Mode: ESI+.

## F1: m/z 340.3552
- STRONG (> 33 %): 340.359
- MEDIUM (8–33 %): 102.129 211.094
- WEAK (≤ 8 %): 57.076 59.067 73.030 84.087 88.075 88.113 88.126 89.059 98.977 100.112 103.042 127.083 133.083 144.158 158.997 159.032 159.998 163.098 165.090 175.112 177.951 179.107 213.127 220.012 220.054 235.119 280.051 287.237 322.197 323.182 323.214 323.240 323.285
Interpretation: Small ions: 102.129 C6H16N+, 100.112 C6H14N+, 89.059 C4H9O2+, 88.113 C5H14N+, 88.075 C4H10NO+, 73.030 C3H5O2+. No formula scored well. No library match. Retention time: 324 s.

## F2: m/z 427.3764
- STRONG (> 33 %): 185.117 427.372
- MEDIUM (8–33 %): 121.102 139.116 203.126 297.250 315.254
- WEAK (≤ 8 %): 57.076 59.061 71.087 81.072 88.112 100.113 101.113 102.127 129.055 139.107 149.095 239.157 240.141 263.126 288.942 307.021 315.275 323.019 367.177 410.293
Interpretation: Small ions: 121.102 C9H13+. Candidate ion formulas, none certain: C26H51O4+ (33% of fragment height). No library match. Retention time: 330 s.

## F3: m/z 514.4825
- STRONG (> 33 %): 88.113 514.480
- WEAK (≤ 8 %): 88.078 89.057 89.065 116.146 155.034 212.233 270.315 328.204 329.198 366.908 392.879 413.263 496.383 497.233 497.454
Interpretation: Small ions: 88.113 C5H14N+. Candidate ion formulas, none certain: C31H64NO4+ (42% of fragment height). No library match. Retention time: 333 s.

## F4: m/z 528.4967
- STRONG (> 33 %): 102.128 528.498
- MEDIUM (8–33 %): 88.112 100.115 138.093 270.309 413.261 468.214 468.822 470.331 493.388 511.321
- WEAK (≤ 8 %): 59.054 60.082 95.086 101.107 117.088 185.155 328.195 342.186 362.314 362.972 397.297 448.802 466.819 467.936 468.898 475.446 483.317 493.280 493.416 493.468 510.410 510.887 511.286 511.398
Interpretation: Small ions: 102.128 C6H16N+, 88.112 C5H14N+, 60.082 C3H10N+. No formula scored well. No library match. Retention time: 337 s.

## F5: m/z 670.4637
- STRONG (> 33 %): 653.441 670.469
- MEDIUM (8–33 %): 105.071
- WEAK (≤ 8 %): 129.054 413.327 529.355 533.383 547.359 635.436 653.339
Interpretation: [M+NH4]+ of C40H60O7; a weak lead is CCCCCCCCCCCCCCCCCC(=O)OCC(O)C1OC(c2ccc(C)cc2)OC2COC(c3ccc(C)cc3)OC21 or something close to it. Retention time: 340 s.
Assigned peaks: 105.071 = C8H9+ | 413.327 = C24H45O5+ | 533.383 = C32H53O6+ | 653.441 = C40H61O7+ (NH3 lost) | 670.469 = C40H64NO7+ precursor
Possible structures for C40H60O7 [M+NH4]+ (probability): CCCCCCCCCCCCCCCCCC(=O)OCC(O)C1OC(c2ccc(C)cc2)OC2COC(c3ccc(C)cc3)OC21 (59%) | none of these (41%)

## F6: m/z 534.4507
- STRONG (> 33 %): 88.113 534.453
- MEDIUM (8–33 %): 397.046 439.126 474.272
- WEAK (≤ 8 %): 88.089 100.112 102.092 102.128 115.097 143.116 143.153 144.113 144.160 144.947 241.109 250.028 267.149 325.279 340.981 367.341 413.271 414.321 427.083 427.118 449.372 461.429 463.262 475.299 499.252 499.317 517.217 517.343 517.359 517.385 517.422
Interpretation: Small ions: 143.153 C8H19N2+, 102.128 C6H16N+, 88.113 C5H14N+. Candidate ion formulas, none certain: C33H60NO4+ (36% of fragment height). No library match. Retention time: 342 s.

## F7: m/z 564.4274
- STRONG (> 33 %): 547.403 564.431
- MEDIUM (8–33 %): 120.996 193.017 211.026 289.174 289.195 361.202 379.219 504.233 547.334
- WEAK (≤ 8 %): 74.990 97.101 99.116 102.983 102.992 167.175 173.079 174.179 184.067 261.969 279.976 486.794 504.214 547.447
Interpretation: [M+NH4]+ of C30H58O6S; a weak lead is Propanoic acid, 3,3'-sulfonylbis-, didodecyl ester, CCCCCCCCCCCCOC(=O)CCS(=O)(=O)CCC(=O)OCCCCCCCCCCCC or something close to it. This scan alone may not settle the call. Retention time: 354 s.
Assigned peaks: 120.996 = C3H5O3S+ | 193.017 = C6H9O5S+ | 547.403 = C30H59O6S+ (NH3 lost) | 564.431 = C30H62NO6S+ precursor
Possible structures for C30H58O6S [M+NH4]+ (probability): Propanoic acid, 3,3'-sulfonylbis-, didodecyl ester, CCCCCCCCCCCCOC(=O)CCS(=O)(=O)CCC(=O)OCCCCCCCCCCCC (56%) | none of these (44%)

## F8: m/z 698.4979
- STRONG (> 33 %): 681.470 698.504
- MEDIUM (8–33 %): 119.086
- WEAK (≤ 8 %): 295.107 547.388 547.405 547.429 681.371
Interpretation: Best ion formula, uncertain: C42H68NO7+. Retention time: 369 s.
Assigned peaks: 119.086 = C9H11+ | 681.470 = C42H65O7+ (NH3 lost) | 698.504 = C42H68NO7+ precursor
Possible structures for C42H64O7 [M+NH4]+ (probability): CCCCCCCCCCCCCCCCCC(=O)OCC(O)C1OC(c2ccc(C)c(C)c2)OC2COC(c3ccc(C)c(C)c3)OC21 (14%) | none of these (86%)

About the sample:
Material: lipid standards
Run type: standard
Data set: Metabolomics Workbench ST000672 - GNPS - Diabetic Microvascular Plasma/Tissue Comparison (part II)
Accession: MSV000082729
